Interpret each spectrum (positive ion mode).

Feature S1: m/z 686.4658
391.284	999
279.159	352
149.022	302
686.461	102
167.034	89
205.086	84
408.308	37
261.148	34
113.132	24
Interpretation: Tentative composition C40H64NO8+. This ion alone may not settle the call. (p = 0.87). tR 232 s.
Peak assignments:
  m/z 149.022 C8H5O3+
  m/z 167.034 C8H7O4+
  m/z 205.086 C12H13O3+
  m/z 279.159 C16H23O4+
  m/z 391.284 C24H39O4+
  m/z 686.461 C40H64NO8+ precursor

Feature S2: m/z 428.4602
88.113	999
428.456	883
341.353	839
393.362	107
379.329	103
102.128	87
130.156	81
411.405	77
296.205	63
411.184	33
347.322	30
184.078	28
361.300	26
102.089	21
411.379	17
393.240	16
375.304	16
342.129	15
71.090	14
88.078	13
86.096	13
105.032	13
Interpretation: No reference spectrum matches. Formula: undetermined. Low-mass fragments fit 102.128 C6H16N+, 88.113 C5H14N+. tR 236 s.

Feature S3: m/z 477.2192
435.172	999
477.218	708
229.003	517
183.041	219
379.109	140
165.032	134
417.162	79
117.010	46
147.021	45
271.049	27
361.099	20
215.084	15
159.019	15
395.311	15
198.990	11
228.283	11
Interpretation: Tentative composition C22H39O7P2+. Likely class: Benzene and substituted derivatives. (p = 0.74). tR 242 s.
Peak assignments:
  m/z 147.021 C5H8O3P+
  m/z 165.032 C5H10O4P+
  m/z 229.003 C5H11O6P2+
  m/z 379.109 C15H25O7P2+ loss of C7H14
  m/z 417.162 C19H31O6P2+ loss of C3H8O
  m/z 435.172 C19H33O7P2+ loss of C3H6
  m/z 477.218 C22H39O7P2+ precursor

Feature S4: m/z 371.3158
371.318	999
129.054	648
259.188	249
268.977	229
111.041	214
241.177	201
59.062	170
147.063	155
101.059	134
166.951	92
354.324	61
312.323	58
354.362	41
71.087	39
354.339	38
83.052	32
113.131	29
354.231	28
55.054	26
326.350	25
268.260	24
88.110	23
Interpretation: The ion is C22H43O4+. A better scan would help confirm this. tR 243 s.

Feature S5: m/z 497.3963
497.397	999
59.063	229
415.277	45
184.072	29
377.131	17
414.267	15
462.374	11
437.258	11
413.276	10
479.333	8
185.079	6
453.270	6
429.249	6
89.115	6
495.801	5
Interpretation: The ion is C28H53N2O5+. This ion alone may not settle the call. tR 244 s.

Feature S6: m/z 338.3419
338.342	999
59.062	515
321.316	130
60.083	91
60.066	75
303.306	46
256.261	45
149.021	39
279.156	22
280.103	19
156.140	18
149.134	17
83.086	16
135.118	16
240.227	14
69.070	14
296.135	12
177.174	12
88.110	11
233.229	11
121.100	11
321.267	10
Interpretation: The ion is C22H44NO+. A better scan would help confirm this. tR 246 s.

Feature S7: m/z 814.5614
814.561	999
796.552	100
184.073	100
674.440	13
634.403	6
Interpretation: C44H81NO10P+; most likely C44H80NO10P as [M+H]+. No structure assigned. Likely class: Glycerophospholipids. (p = 0.80). tR 255 s.
Peak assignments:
  m/z 184.073 C5H15NO4P+
  m/z 674.440 C35H65NO9P+ loss of C9H16O
  m/z 796.552 C44H79NO9P+ loss of H2O
  m/z 814.561 C44H81NO10P+ precursor

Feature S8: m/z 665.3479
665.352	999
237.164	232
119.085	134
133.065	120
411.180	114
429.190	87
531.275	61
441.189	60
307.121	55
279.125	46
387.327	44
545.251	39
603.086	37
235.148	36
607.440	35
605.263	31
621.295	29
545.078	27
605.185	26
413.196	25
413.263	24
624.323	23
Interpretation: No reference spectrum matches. Formula: undetermined. Low-mass fragments fit 119.085 C9H11+. tR 257 s.

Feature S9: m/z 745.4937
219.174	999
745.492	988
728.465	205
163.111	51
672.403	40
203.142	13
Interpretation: Tentatively CC(C)(C)c1cc(Cn2c(=O)n(Cc3cc(C(C)(C)C)c(O)c(C(C)(C)C)c3)c(=O)n(Cc3cc(C(C)(C)C)c(O)c(C(C)(C)C)c3)c2=O)ccc1O (C44H61N3O6, [M+NH4]+). Likely class: Benzene and substituted derivatives. (p = 0.67). tR 257 s.
Peak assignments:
  m/z 163.111 C11H15O+
  m/z 219.174 C15H23O+
  m/z 672.403 C40H54N3O6+ loss of C4H11N
  m/z 728.465 C44H62N3O6+ loss of NH3
  m/z 745.492 C44H65N4O6+ precursor
Possible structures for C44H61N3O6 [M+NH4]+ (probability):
  0.67 CC(C)(C)c1cc(Cn2c(=O)n(Cc3cc(C(C)(C)C)c(O)c(C(C)(C)C)c3)c(=O)n(Cc3cc(C(C)(C)C)c(O)c(C(C)(C)C)c3)c2=O)ccc1O
  0.33 something else

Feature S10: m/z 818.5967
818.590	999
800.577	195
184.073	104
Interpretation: Tentative composition C44H85NO10P+. Likely class: Glycerophospholipids. (p = 0.58). tR 260 s.
Peak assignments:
  m/z 184.073 C5H15NO4P+
  m/z 800.577 C44H83NO9P+ loss of H2O
  m/z 818.590 C44H85NO10P+ precursor

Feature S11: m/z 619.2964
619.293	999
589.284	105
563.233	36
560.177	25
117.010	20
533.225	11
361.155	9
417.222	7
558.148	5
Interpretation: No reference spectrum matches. Formula: undetermined. Losses from the precursor: CH2O to 589.284, C4H8 to 563.233. tR 261 s.

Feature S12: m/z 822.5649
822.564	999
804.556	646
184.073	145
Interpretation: Probably PC 38:6;O, C46H80NO9P, as [M+H]+. (p = 0.82). tR 263 s.
Peak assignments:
  m/z 184.073 C5H15NO4P+
  m/z 804.556 C46H79NO8P+ loss of H2O
  m/z 822.564 C46H81NO9P+ precursor

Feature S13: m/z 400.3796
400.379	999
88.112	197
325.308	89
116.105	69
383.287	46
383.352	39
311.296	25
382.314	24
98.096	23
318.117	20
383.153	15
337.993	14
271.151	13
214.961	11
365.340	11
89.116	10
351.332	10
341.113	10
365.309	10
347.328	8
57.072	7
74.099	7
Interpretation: C24H50NO3+; most likely C24H49NO3 as [M+H]+. No structure assigned. Likely class: Fatty Acyls. (p = 0.89). tR 264 s.
Peak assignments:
  m/z 88.112 C5H14N+
  m/z 98.096 C6H12N+
  m/z 311.296 C20H39O2+ loss of C4H11NO
  m/z 325.308 C21H41O2+ loss of C3H9NO
  m/z 365.340 C24H45O2+ loss of H2O + NH3
  m/z 383.352 C24H47O3+ loss of NH3
  m/z 400.379 C24H50NO3+ precursor
Possible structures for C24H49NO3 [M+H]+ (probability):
  0.09 N,N-bis(3-hydroxypropyl)octadecanamide, CCCCCCCCCCCCCCCCCC(=O)N(CCCO)CCCO
  0.04 N,N-bis(2-hydroxypropyl)octadecanamide, CCCCCCCCCCCCCCCCCC(=O)N(CC(C)O)CC(C)O
  0.87 something else

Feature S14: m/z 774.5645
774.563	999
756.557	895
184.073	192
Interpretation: Probably PC 34:2;O, C42H80NO9P, as [M+H]+. (p = 0.75). tR 265 s.
Peak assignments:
  m/z 184.073 C5H15NO4P+
  m/z 756.557 C42H79NO8P+ loss of H2O
  m/z 774.563 C42H81NO9P+ precursor

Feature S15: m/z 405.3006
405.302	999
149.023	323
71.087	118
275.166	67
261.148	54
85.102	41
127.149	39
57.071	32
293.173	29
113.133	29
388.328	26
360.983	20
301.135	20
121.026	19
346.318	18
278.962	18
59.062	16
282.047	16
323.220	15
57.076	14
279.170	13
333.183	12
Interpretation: Tentatively 2-O-(6-methylheptyl) 1-O-nonyl benzene-1,2-dicarboxylate, CCCCCCCCCOC(=O)c1ccccc1C(=O)OCCCCCC(C)C or a related isomer (C25H40O4, [M+H]+). Likely class: Benzene and substituted derivatives. (p = 0.52). tR 267 s.
Peak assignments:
  m/z 57.071 C4H9+
  m/z 113.133 C8H17+
  m/z 127.149 C9H19+
  m/z 149.023 C8H5O3+
  m/z 261.148 C16H21O3+ loss of C9H20O
  m/z 275.166 C17H23O3+ loss of C8H18O
  m/z 293.173 C17H25O4+ loss of C8H16
  m/z 323.220 C19H31O4+ loss of C6H10
  m/z 405.302 C25H41O4+ precursor

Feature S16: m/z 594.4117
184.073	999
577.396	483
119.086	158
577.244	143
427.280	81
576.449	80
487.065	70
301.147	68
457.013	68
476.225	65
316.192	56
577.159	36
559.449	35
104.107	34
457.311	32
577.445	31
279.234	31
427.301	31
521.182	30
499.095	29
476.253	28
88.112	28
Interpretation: A weak lead: PC 22:0, C30H60NO8P, [M+H]+. (p = 0.62). tR 268 s.
Peak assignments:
  m/z 119.086 C9H11+
  m/z 184.073 C5H15NO4P+
  m/z 316.192 C19H26NO3+
  m/z 427.280 C20H44O7P+ loss of C10H17NO

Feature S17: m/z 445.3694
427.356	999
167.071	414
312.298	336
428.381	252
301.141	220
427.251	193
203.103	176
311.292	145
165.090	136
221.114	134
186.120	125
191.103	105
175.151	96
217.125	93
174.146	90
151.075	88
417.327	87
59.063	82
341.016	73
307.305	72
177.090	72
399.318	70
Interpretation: The ion is C29H49O3+. tR 272 s.

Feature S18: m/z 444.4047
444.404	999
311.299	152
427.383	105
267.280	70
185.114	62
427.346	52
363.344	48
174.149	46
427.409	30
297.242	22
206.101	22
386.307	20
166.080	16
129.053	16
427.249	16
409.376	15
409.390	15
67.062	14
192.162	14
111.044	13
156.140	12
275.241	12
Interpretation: Tentative composition C26H54NO4+. A better scan would help confirm this. tR 274 s.

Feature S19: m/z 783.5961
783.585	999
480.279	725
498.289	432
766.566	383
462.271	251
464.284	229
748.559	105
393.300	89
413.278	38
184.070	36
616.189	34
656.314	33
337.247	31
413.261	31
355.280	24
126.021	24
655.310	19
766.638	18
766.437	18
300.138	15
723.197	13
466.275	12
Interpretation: C44H83N2O7S+; most likely C44H79NO7S as [M+NH4]+. No structure assigned. tR 274 s.

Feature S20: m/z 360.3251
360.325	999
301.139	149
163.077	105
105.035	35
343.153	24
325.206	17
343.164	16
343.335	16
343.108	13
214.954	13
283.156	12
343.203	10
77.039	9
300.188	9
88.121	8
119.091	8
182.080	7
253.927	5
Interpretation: The ion is C22H43NNaO+. This ion alone may not settle the call. tR 276 s.

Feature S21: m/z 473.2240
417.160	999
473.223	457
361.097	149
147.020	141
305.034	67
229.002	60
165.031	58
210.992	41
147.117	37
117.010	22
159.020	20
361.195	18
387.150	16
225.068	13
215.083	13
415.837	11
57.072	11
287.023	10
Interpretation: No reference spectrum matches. Ranked ion formulas (unconfirmed): C23H39O6P2+, score 0.09. Losses from the precursor: C4H8 to 417.160. tR 277 s.

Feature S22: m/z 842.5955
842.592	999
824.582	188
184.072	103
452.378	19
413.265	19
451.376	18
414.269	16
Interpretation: Tentative composition C46H85NO10P+. A better scan would help confirm this. (p = 0.76). tR 278 s.
Peak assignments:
  m/z 184.072 C5H15NO4P+
  m/z 413.265 C19H42O7P+
  m/z 451.376 C28H51O4+
  m/z 824.582 C46H83NO9P+ loss of H2O
  m/z 842.592 C46H85NO10P+ precursor

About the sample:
Organism or sample type: Mus musculus
This injection: time: 24 weeks of age; material: plasma; treatment: high-fat diet plus streptozotocin; strain: C57BL/6
Project: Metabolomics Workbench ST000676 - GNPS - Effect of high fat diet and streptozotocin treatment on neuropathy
